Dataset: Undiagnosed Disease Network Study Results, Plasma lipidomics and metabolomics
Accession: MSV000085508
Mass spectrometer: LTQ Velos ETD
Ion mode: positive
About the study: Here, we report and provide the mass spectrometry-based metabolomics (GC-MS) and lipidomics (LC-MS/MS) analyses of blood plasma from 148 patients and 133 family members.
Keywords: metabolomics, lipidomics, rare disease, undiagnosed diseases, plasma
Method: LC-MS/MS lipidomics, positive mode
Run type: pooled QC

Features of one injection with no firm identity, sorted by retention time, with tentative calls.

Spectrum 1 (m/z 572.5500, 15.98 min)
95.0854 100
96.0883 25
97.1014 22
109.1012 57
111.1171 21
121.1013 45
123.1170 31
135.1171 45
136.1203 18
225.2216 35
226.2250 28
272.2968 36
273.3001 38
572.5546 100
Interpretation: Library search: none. No formula scored well. By mass alone: 135.1171 C10H15+, 123.1170 C9H15+, 121.1013 C9H13+, 111.1171 C8H15+, 109.1012 C8H13+, 97.1014 C7H13+, 95.0854 C7H11+.

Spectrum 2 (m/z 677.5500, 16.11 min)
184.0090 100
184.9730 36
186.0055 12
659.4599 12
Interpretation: Ion formula probably C37H76N2O6P+. The selected precursor is its M+2 isotope peak.

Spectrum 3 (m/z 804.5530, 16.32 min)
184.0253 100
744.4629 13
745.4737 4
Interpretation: The ion is C46H79NO8P+. This scan alone may not settle the call.

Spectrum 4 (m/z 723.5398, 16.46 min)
146.9820 13 C2H5NaO4P+
500.4831 3
540.4757 100
664.4681 33 C36H68NNaO6P+ loss of C3H9N
Interpretation: A weak lead: SM 34:2;O2, C39H77N2O6P, [M+Na]+. Confidence 0.54.

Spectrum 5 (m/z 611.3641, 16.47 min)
443.1777 12 C28H28O3P+ loss of C12H24
499.2400 100 C32H36O3P+ loss of C8H16
555.3031 25 C36H44O3P+ loss of C4H8
Interpretation: Ion formula probably C40H52O3P+. Confidence 0.66.
Possible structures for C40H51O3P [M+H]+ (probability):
CC(C)(C)c1ccc(OP(Oc2ccc(-c3ccccc3)cc2)Oc2ccc(C(C)(C)C)cc2C(C)(C)C)c(C(C)(C)C)c1 (in silico): 0.10
none of these: 0.90

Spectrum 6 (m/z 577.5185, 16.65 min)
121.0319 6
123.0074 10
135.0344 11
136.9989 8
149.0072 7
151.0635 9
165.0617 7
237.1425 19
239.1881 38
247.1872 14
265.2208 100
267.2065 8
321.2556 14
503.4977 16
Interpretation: Ion formula probably C37H69O4+. Much of the strong signal is not assigned to this ion.

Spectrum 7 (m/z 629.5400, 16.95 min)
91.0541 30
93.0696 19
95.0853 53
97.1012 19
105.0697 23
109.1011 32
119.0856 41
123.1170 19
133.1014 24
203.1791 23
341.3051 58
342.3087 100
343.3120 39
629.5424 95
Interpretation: Ion formula probably C41H71O4+. Class: Glycerolipids. The selected precursor is its M+2 isotope peak. Confidence 0.84.

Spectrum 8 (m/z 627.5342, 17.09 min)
91.0541 18 C7H7+
93.0697 11 C7H9+
95.0854 28 C7H11+
97.1011 10 C7H13+
105.0699 16 C8H9+
109.1012 18 C8H13+
119.0857 24 C9H11+
123.1169 11 C9H15+
133.1014 18 C10H13+
147.1171 9 C11H15+
203.1798 22 C15H23+
341.3054 100 C21H41O3+
395.3157 11 C24H43O4+
627.5355 43 precursor
Interpretation: Ion formula probably C41H71O4+.

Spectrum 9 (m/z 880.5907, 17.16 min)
476.3494 5 C25H51NO5P+
477.3438 5 C25H49O8+
503.4282 5
538.5891 13
556.4933 100 C33H66NO5+
569.4918 8
697.5144 7 C40H74O7P+ loss of C5H13NO6
718.5078 11
779.6649 5
795.5809 7
820.4457 16
821.4555 41
850.7812 7
862.7309 8
Interpretation: Ion formula probably C45H87NO13P+. This scan alone may not settle the call. Confidence 0.71.

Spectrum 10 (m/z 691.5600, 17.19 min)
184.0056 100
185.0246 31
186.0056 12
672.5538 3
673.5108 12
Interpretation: Reads as inorganic or metal-containing ion. This scan alone may not settle the call. Confidence 0.51.

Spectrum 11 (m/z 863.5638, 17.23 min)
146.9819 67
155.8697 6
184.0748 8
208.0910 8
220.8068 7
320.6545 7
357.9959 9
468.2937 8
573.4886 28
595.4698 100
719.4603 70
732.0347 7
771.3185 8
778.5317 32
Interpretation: Ion formula probably C45H84O13P+. This scan alone may not settle the call.

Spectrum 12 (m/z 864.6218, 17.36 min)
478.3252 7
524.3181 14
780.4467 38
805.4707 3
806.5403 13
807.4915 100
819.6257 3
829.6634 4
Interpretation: Ion formula probably C46H90NO11S+. This scan alone may not settle the call. Much of the strong signal is not assigned to this ion.

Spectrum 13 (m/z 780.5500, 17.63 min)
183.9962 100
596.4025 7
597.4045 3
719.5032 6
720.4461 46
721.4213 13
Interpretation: Ion formula probably C44H79NO8P+. This scan alone may not settle the call.

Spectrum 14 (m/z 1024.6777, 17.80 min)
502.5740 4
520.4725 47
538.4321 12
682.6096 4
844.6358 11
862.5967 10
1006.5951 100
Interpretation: Ion formula probably C52H98NO18+. This scan alone may not settle the call. Much of the strong signal is not assigned to this ion.

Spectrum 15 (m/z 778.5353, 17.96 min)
146.9821 62 C2H5NaO4P+
184.0738 13
313.2743 3
463.2228 4 C23H37NaO6P+
573.4888 29 C37H65O4+
595.4711 100
719.4633 23 C39H69NaO8P+ loss of C3H9N
778.5370 7 precursor
Interpretation: Ion formula probably C42H78NNaO8P+. Confidence 0.51.
